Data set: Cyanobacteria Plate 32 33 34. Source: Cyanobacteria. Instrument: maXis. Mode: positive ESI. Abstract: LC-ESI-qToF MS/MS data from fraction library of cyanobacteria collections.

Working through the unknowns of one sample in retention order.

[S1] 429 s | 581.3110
{"msms": [[581.3104,1000,"C35H41N4O4+ (precursor)"],[421.2346,146,"C27H33O4+"],[494.2655,135,"C33H36NO3+"],[553.2819,80,"C33H37N4O4+"],[495.2654,63,"C32H35N2O3+"],[554.2831,63],[422.2403,60],[436.2659,60,"C31H34NO+"],[493.2524,56,"C35H31N3+•"],[407.2174,53,"C24H29N3O3+•"],[480.2552,48,"C32H34NO3+"],[479.2422,46,"C30H31N4O2+"],[354.8517,43],[423.2481,39],[476.2571,37],[507.2733,37,"C32H35N4O2+"],[465.2267,36,"C29H29N4O2+"]]}
Annotation: C35H41N4O4+; most likely C35H40N4O4 as [M+H]+. No structure assigned.

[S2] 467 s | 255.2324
{"msms": [[219.2105,1000,"C16H27+"],[135.1169,813,"C10H15+"],[237.2216,686,"C16H29O+"],[149.1318,384],[163.1477,358],[172.0960,324],[125.0967,291,"C8H13O+"],[139.1132,258],[220.2147,248],[121.1028,236],[177.1607,210],[153.1270,206,"C10H17O+"],[137.1322,203,"C10H17+"],[195.1721,176],[181.1583,170,"C12H21O+"],[111.0785,150],[167.1446,146],[164.1508,135],[95.0850,122,"C7H11+"],[112.1203,122],[255.2323,118,"C16H31O2+ (precursor)"],[109.1008,110,"C8H13+"]]}
Annotation: Ion formula C16H31O2+; adduct and structure open. This scan alone may not settle the call.

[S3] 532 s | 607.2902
{"msms": [[607.2906,1000,"C36H39N4O5+ (precursor)"],[535.2666,198,"C33H35N4O3+"],[533.2543,173,"C33H33N4O3+"],[536.2772,137,"C35H38NO4+"],[460.2224,116,"C27H30N3O4+"],[534.2585,111,"C33H34N4O3+•"],[487.2414,89],[580.2971,66],[462.2421,63,"C32H32NO2+"],[473.2429,61,"C29H33N2O4+"],[578.2574,57],[605.4492,54],[447.2127,52],[507.2623,46],[476.2473,45,"C32H32N2O2+•"],[550.2516,44]]}
Annotation: Ion formula probably C36H39N4O5+. Another ion of the same compound would help confirm this.

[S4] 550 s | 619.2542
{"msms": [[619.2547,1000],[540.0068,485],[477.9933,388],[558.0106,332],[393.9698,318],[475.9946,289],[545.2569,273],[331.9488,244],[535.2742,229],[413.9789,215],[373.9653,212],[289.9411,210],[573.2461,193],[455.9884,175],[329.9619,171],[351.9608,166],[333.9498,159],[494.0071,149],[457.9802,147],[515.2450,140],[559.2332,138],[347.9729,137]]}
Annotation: Mass differences fit CH2O2 to 573.2461, C2H4O2 to 559.2332. No formula scored well. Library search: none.

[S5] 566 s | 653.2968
{"msms": [[653.2972,1000,"C37H41N4O7+ (precursor)"],[552.2728,202],[503.2432,156],[465.2284,123],[535.2684,115],[421.2359,115],[507.2747,107],[422.2425,100,"C25H32N3O3+"],[451.2130,100],[466.2318,96,"C26H32N3O5+"],[579.2579,87,"C34H35N4O5+"],[553.2757,74],[536.2731,62],[551.2628,61,"C33H35N4O4+"],[492.2162,60,"C32H30NO4+"],[508.2798,57],[537.2496,56,"C32H33N4O4+"],[561.2481,51,"C34H33N4O4+"],[580.2613,43],[504.2484,42],[635.2876,40,"C37H39N4O6+"],[452.2202,37]]}
Annotation: C37H41N4O7+; most likely C37H40N4O7 as [M+H]+. No structure assigned.

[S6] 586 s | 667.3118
{"msms": [[667.3116,1000,"C38H43N4O7+ (precursor)"],[566.2865,267],[465.2221,227,"C35H29O+"],[549.2844,207],[503.2481,201],[550.2884,153],[466.2338,133,"C26H32N3O5+"],[522.2964,110],[623.3130,104],[504.2496,99],[575.2658,95,"C35H35N4O4+"],[422.2417,91,"C25H32N3O3+"],[521.2872,91],[502.2175,89,"C37H28NO+"],[551.2858,86,"C30H39N4O6+"],[421.2354,82],[450.2621,73],[649.3016,73,"C38H41N4O6+"],[423.2532,69],[593.2726,61,"C35H37N4O5+"],[577.2971,55,"C36H39N3O4+•"],[452.2174,54,"C25H30N3O5+"]]}
Annotation: C38H43N4O7+; most likely C38H42N4O7 as [M+H]+. No structure assigned. This scan alone may not settle the call.
Candidates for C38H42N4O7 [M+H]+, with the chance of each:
- C=Cc1c(C)c2cc3nc(c4c5nc(cc6[nH]c(cc1[nH]2)c(C)c6CC)C(C)=C5C(=O)OC4(O)C(=O)OCC)C(CCC(=O)OCC)C3C, p=36%
- COC(=O)CCC1=C(C)C2=NC1=CC1=NC(=Cc3[nH]c(c(=C(C)O)c3C)=CC3=NC(=C2)C(CCC(=O)OC)=C3C)C(C)=C1CCC(=O)OC, p=5%
- CCOC(=O)CC(O)=c1c(C)c2[nH]c1=CC1=NC(=CC3=NC(=CC4=NC(=C2)C(C)=C4CCC(=O)OC)C(CCC(=O)OC)=C3C)C(C)=C1C, p=3%
- other, p=56%
